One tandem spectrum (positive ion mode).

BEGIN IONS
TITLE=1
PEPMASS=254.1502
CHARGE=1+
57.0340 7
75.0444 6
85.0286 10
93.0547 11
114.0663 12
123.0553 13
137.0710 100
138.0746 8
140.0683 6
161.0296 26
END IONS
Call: Formula candidates: C12H20N3O3+ (67% of fragment height). Fragments with one fitting formula: 93.0547 C3H9O3+, 85.0286 C4H5O2+, 75.0444 C3H7O2+, 57.0340 C3H5O+. Retention time: 0.3 min.

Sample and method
Source: Homo sapiens
Instrument: Q Exactive
Material: feces
Extract: ethanol-water (9:1)
Method: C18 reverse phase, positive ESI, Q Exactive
Time: day 2
Accession: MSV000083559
